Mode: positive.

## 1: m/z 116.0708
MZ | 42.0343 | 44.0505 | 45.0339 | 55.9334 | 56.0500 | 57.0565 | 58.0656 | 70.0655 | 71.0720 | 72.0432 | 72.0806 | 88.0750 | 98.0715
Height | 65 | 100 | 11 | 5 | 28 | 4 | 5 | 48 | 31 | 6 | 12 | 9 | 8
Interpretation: The ion is C5H10NO2+. Retention time: 3498 s.

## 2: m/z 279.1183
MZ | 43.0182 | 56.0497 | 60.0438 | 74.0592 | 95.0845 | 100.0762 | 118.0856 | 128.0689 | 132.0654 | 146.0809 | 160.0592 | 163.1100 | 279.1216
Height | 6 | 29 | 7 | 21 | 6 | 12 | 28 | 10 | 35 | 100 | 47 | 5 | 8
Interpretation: Peaks explained: 146.0809 C6H12NO3+, 132.0654 C5H10NO3+, 56.0497 C3H6N+. Likely Hydroxyethylethylenediaminetriacetic acid, O=C(O)CN(CCO)CCN(CC(=O)O)CC(=O)O (C10H18N2O7, [M+H]+). Class: Carboxylic acids and derivatives. Retention time: 3506 s.
Chance of each structure for C10H18N2O7 [M+H]+: Hydroxyethylethylenediaminetriacetic acid, O=C(O)CN(CCO)CCN(CC(=O)O)CC(=O)O, p=0.79; other, p=0.21

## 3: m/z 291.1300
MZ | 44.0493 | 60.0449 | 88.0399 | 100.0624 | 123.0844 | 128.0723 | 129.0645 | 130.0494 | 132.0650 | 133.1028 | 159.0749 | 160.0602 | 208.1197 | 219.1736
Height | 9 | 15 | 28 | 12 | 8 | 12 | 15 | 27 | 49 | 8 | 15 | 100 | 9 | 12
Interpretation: Fragments: 160.0602 C6H10NO4+, 132.0650 C5H10NO3+, 88.0399 C3H6NO2+. Ion C10H19N4O6+, likely [M+H]+ of C10H18N4O6; structure open. Class: Carboxylic acids and derivatives. Retention time: 3549 s.
Chance of each structure for C10H18N4O6 [M+H]+: NC(=O)CN(CCN(CC(=O)O)CC(=O)O)CC(N)=O, p=0.38; other, p=0.62

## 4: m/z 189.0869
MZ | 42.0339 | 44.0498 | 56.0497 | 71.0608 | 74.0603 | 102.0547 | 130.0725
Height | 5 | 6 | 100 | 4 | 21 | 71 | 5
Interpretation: Fragments: 102.0547 C4H8NO2+, 74.0603 C3H8NO+, 56.0497 C3H6N+, 44.0498 C2H6N+, 42.0339 C2H4N+. Ion C7H13N2O4+, likely [M+H]+ of C7H12N2O4; structure open. Class: Carboxylic acids and derivatives. Retention time: 3570 s.
Chance of each structure for C7H12N2O4 [M+H]+: 2-[3-(carboxymethyl)imidazolidin-1-yl]acetic acid, O=C(O)CN1CCN(CC(=O)O)C1, p=0.14; other, p=0.86

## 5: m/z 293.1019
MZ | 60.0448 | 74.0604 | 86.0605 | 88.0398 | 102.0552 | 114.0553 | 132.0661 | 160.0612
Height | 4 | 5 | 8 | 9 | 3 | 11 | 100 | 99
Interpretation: Fragments with one fitting formula: 114.0553 C5H8NO2+, 88.0398 C3H6NO2+, 86.0605 C4H8NO+. Retention time: 3590 s.

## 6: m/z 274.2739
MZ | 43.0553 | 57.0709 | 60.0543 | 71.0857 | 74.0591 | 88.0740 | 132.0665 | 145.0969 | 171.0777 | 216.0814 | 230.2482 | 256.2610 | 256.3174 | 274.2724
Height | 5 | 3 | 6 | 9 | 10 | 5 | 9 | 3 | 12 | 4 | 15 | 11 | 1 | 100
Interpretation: Fragments: 230.2482 C14H32NO+, 74.0591 C3H8NO+. The ion is C16H36NO2+. Retention time: 3593 s.

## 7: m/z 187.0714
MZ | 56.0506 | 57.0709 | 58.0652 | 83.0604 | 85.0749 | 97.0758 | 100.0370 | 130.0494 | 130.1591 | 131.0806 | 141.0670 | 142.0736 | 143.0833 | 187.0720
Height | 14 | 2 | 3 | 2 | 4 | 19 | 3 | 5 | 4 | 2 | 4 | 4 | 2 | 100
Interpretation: The ion is C7H11N2O4+. This scan alone may not settle the call. Retention time: 3605 s.

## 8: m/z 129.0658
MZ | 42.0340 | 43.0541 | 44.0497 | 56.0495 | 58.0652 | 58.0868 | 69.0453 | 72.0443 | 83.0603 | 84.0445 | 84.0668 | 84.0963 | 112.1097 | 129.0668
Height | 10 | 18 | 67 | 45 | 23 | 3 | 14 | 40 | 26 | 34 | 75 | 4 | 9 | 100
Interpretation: Ion C5H9N2O2+, likely [M+H]+ of C5H8N2O2; structure open. Class: Carboxylic acids and derivatives. Retention time: 3648 s.
Chance of each structure for C5H8N2O2 [M+H]+: 2-(4,5-dihydroimidazol-1-yl)acetic acid, O=C(O)CN1C=NCC1 (in silico), p=0.13; 1,2,3,6-tetrahydropyrazine-5-carboxylic acid, O=C(O)C1=NCCNC1, p=0.05; 3-methyl-4,5-dihydroimidazole-4-carboxylic acid, CN1C=NCC1C(=O)O, p=0.04; 1-methyl-4,5-dihydroimidazole-4-carboxylic acid, CN1C=NC(C(=O)O)C1, p=0.04; other, p=0.74

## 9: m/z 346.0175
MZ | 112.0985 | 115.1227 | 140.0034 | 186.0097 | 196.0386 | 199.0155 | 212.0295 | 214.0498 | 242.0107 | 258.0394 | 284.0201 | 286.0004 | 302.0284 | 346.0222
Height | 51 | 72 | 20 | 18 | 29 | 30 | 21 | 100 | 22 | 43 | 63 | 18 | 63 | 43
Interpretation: Precursor loses CO2 to 302.0284. Fragments with one fitting formula: 115.1227 C6H15N2+. Retention time: 3669 s.

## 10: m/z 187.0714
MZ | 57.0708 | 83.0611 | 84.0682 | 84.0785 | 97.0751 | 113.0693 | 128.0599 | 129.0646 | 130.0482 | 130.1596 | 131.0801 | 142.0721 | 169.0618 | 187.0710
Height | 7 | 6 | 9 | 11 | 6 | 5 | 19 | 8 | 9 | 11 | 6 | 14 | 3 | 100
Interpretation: Fragments: 97.0751 C5H9N2+, 83.0611 C4H7N2+, 57.0708 C4H9+. Best ion formula, uncertain: C7H11N2O4+. Retention time: 3673 s.

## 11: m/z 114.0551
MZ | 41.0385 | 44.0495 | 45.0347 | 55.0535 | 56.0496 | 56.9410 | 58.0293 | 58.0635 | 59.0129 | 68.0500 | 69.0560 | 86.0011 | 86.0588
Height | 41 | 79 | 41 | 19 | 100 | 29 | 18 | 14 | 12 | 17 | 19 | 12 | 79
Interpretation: Assigned ions: 56.0496 C3H6N+, 44.0495 C2H6N+. Ion C5H8NO2+, likely [M+H]+ of C5H7NO2; structure open. Retention time: 3681 s.

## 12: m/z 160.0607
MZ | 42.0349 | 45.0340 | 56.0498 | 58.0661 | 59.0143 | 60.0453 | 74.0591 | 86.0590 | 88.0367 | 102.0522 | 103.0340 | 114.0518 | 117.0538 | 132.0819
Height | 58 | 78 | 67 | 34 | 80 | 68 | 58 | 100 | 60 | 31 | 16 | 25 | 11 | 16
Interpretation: Best ion formula, uncertain: C6H10NO4+. May be an in-source fragment. Retention time: 3701 s.

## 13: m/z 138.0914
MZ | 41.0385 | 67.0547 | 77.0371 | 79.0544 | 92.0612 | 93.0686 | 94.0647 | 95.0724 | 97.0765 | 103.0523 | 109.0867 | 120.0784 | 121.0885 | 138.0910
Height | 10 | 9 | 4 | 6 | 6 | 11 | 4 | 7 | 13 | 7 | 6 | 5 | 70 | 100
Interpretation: Peaks explained: 79.0544 C6H7+, 67.0547 C5H7+, 41.0385 C3H5+. Ion C8H12NO+, likely [M+H]+ of C8H11NO; structure open. Retention time: 3709 s.
Chance of each structure: 2,4,6-Trimethylpyridine 1-oxide, Cc1cc(C)[n+]([O-])c(C)c1 as [M+H]+, p=0.25; 1-hydroxy-2,4,5-trimethylpyridin-1-ium, Cc1cc(C)[n+](O)cc1C as [M]+, p=0.13; 1-hydroxy-2,3,6-trimethylpyridin-1-ium, Cc1ccc(C)[n+](O)c1C as [M]+, p=0.09; 1-hydroxy-2,3,4-trimethylpyridin-1-ium, Cc1cc[n+](O)c(C)c1C as [M]+, p=0.07; 2,3,5-trimethyl-1-oxidopyridin-1-ium, Cc1cc(C)c(C)[n+]([O-])c1 as [M+H]+, p=0.04; other, p=0.42

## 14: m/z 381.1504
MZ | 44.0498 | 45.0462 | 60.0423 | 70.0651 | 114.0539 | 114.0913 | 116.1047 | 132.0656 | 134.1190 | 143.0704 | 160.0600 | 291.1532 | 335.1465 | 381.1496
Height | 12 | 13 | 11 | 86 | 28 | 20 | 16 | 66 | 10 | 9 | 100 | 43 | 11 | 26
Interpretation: Fragments: 160.0600 C6H10NO4+, 132.0656 C5H10NO3+, 70.0651 C4H8N+. Tentatively EGTA, O=C(O)CN(CCOCCOCCN(CC(=O)O)CC(=O)O)CC(=O)O (C14H24N2O10, [M+H]+). Class: Carboxylic acids and derivatives. Retention time: 3752 s.
Chance of each structure for C14H24N2O10 [M+H]+: EGTA, O=C(O)CN(CCOCCOCCN(CC(=O)O)CC(=O)O)CC(=O)O, p=0.53; CCN(CC(=O)O)C(OCCOC(C(=O)O)N(CC)CC(=O)O)C(=O)O, p=0.05; CC(OCCN(CC(=O)O)CC(=O)O)OCCN(CC(=O)O)CC(=O)O, p=0.05; C=C(OO)N(CCOCCOCCN(CC(=O)O)CC(=O)O)C(=C)OO, p=0.03; O=C(O)CN(CCN(CC(=O)OCCO)CC(=O)OCCO)CC(=O)O, p=0.03; other, p=0.31

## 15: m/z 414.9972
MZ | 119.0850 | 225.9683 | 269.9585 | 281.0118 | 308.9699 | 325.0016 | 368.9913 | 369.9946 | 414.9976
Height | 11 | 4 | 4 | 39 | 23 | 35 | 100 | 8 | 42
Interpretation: Precursor loses CH2O2 to 368.9913. Fragments with one fitting formula: 119.0850 C9H11+. Retention time: 3800 s.

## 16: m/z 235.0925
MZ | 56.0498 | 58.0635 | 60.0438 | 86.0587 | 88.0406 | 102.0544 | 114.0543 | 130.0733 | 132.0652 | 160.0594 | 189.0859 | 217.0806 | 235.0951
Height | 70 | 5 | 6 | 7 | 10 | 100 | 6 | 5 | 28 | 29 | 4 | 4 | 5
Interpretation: Fragments: 160.0594 C6H10NO4+, 132.0652 C5H10NO3+, 114.0543 C5H8NO2+, 102.0544 C4H8NO2+, 60.0438 C2H6NO+, 56.0498 C3H6N+. Likely Ethylenediaminetriacetic acid, O=C(O)CNCCN(CC(=O)O)CC(=O)O (C8H14N2O6, [M+H]+). Class: Carboxylic acids and derivatives. Retention time: 3802 s.
Chance of each structure for C8H14N2O6 [M+H]+: Ethylenediaminetriacetic acid, O=C(O)CNCCN(CC(=O)O)CC(=O)O, p=0.70; other, p=0.30

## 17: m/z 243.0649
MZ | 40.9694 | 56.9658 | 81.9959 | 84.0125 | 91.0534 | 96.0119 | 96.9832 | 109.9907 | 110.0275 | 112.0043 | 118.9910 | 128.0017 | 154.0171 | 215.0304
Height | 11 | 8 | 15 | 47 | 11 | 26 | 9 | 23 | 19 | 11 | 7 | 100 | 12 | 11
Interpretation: Probably not a sample metabolite as such: calcium adduct ion, CaC8H15N2O4+. Retention time: 3812 s.

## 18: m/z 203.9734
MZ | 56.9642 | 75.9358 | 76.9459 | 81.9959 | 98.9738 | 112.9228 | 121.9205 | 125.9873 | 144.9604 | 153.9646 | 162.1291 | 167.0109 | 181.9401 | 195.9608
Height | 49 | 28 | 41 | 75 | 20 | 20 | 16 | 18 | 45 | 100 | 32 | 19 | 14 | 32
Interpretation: Reads as inorganic or metal-containing ion. Retention time: 3822 s.

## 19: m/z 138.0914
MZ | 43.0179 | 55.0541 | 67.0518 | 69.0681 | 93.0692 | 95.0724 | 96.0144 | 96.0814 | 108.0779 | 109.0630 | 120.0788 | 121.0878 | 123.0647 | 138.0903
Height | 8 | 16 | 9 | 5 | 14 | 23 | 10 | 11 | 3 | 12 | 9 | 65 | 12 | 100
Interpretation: Fragment formulas: 96.0814 C6H10N+, 93.0692 C7H9+, 55.0541 C4H7+. Ion C8H12NO+, likely [M+H]+ of C8H11NO; structure open. Retention time: 3833 s.
Chance of each structure: 2,4,6-Trimethylpyridine 1-oxide, Cc1cc(C)[n+]([O-])c(C)c1 as [M+H]+, p=0.25; 1-hydroxy-2,4,5-trimethylpyridin-1-ium, Cc1cc(C)[n+](O)cc1C as [M]+, p=0.13; 1-hydroxy-2,3,6-trimethylpyridin-1-ium, Cc1ccc(C)[n+](O)c1C as [M]+, p=0.09; 1-hydroxy-2,3,4-trimethylpyridin-1-ium, Cc1cc[n+](O)c(C)c1C as [M]+, p=0.07; 2,3,5-trimethyl-1-oxidopyridin-1-ium, Cc1cc(C)c(C)[n+]([O-])c1 as [M+H]+, p=0.04; other, p=0.42

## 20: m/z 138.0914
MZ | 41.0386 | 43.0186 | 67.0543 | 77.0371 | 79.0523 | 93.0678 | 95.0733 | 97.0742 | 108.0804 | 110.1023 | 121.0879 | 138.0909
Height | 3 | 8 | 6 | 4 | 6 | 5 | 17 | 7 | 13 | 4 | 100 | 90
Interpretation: Fragment formulas: 108.0804 C7H10N+, 67.0543 C5H7+, 43.0186 C2H3O+. Ion C8H12NO+, likely [M+H]+ of C8H11NO; structure open. Retention time: 3901 s.
Chance of each structure: 2,4,6-Trimethylpyridine 1-oxide, Cc1cc(C)[n+]([O-])c(C)c1 as [M+H]+, p=0.25; 1-hydroxy-2,4,5-trimethylpyridin-1-ium, Cc1cc(C)[n+](O)cc1C as [M]+, p=0.13; 1-hydroxy-2,3,6-trimethylpyridin-1-ium, Cc1ccc(C)[n+](O)c1C as [M]+, p=0.09; 1-hydroxy-2,3,4-trimethylpyridin-1-ium, Cc1cc[n+](O)c(C)c1C as [M]+, p=0.07; 2,3,5-trimethyl-1-oxidopyridin-1-ium, Cc1cc(C)c(C)[n+]([O-])c1 as [M+H]+, p=0.04; other, p=0.42

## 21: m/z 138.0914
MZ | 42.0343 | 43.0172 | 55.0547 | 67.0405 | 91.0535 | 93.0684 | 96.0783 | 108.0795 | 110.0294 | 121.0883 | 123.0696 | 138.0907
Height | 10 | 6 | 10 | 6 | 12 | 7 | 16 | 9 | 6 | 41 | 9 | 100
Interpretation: Assigned ions: 91.0535 C7H7+, 55.0547 C4H7+, 43.0172 C2H3O+, 42.0343 C2H4N+. Ion C8H12NO+, likely [M+H]+ of C8H11NO; structure open. Retention time: 3933 s.
Chance of each structure for C8H11NO [M+H]+: CC1=CCC(C=NO)=CC1, p=0.13; N-(4,4-dimethylcyclohexa-2,5-dien-1-ylidene)hydroxylamine, CC1(C)C=CC(=NO)C=C1, p=0.07; N-methyl-N-(2-methylphenyl)hydroxylamine, Cc1ccccc1N(C)O, p=0.07; other, p=0.73

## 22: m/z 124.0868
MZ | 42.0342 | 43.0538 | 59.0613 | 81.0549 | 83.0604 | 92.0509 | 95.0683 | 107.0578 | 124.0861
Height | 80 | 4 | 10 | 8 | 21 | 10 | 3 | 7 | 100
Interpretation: Ion C6H10N3+, likely [M+H]+ of C6H9N3; structure open. This scan alone may not settle the call. Retention time: 3962 s.
Chance of each structure for C6H9N3 [M+H]+: 2,4,6-trimethyl-1,3,5-triazine, Cc1nc(C)nc(C)n1, p=0.28; other, p=0.72

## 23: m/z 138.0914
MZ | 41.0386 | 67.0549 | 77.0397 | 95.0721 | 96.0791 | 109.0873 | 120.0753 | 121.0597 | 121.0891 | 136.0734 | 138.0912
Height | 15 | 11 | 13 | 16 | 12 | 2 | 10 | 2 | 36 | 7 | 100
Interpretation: The ion is C8H12NO+. This scan alone may not settle the call. Retention time: 3996 s.
Chance of each structure for C8H12NO [M]+: 1-hydroxy-3,4,5-trimethylpyridin-1-ium, Cc1c[n+](O)cc(C)c1C, p=0.08; 1-hydroxy-2,4,5-trimethylpyridin-1-ium, Cc1cc(C)[n+](O)cc1C, p=0.06; 1-hydroxy-2,4,6-trimethylpyridin-1-ium, Cc1cc(C)[n+](O)c(C)c1, p=0.05; 1-hydroxy-2,3,4-trimethylpyridin-1-ium, Cc1cc[n+](O)c(C)c1C, p=0.04; other, p=0.77

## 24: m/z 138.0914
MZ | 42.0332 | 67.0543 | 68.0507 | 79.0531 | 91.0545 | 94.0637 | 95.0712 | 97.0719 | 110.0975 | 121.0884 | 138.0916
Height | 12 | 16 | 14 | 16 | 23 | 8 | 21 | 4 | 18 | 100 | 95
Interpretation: The ion is C8H12NO+. This scan alone may not settle the call. Retention time: 4031 s.
Chance of each structure: 2,4,6-Trimethylpyridine 1-oxide, Cc1cc(C)[n+]([O-])c(C)c1 as [M+H]+, p=0.08; 1-hydroxy-2,4,5-trimethylpyridin-1-ium, Cc1cc(C)[n+](O)cc1C as [M]+, p=0.05; 1-hydroxy-3,4,5-trimethylpyridin-1-ium, Cc1c[n+](O)cc(C)c1C as [M]+, p=0.04; other, p=0.83

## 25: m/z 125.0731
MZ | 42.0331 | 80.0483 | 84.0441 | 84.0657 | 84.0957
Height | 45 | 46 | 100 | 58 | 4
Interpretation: No confident match or formula. Retention time: 4049 s.

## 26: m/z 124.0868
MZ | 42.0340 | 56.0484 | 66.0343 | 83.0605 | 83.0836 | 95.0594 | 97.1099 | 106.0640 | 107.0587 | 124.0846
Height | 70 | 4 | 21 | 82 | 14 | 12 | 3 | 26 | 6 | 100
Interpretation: Fragments with one fitting formula: 83.0605 C4H7N2+, 66.0343 C4H4N+, 42.0340 C2H4N+. Retention time: 4122 s.

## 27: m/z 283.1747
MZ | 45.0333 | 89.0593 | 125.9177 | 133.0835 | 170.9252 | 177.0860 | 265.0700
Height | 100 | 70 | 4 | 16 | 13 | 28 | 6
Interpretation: Formula candidates: C12H27O7+, score 0.55. If right, neutral C12H26O7, [M+H]+. Under C12H27O7+: peaks explained: 89.0593 C4H9O2+, 45.0333 C2H5O+. Retention time: 4122 s.

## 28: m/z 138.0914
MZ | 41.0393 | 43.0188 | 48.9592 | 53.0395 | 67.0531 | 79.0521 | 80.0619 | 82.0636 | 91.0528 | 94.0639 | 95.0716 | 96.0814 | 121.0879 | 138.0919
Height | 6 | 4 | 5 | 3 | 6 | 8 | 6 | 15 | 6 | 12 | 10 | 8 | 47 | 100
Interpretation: Ion C8H12NO+, likely [M+H]+ of C8H11NO; structure open. This scan alone may not settle the call. Retention time: 4126 s.
Chance of each structure for C8H11NO [M+H]+: 1,3a,5,6,7,7a-hexahydroindol-4-one, O=C1CCCC2NC=CC12, p=0.08; 2,3,6,8a-tetrahydro-1H-indolizin-5-one, O=C1CC=CC2CCCN12, p=0.04; N-(2-ethenylcyclohex-2-en-1-ylidene)hydroxylamine, C=CC1=CCCCC1=NO, p=0.03; other, p=0.85

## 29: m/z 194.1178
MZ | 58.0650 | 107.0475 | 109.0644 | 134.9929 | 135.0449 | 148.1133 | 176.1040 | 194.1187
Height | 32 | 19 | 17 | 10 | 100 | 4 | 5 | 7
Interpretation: The ion is C11H16NO2+. This scan alone may not settle the call. Retention time: 4165 s.

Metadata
Species: Homo sapiens
MS platform: 6545 Q-TOF LC/MS
Sample: dose: 10 uL injection
Project: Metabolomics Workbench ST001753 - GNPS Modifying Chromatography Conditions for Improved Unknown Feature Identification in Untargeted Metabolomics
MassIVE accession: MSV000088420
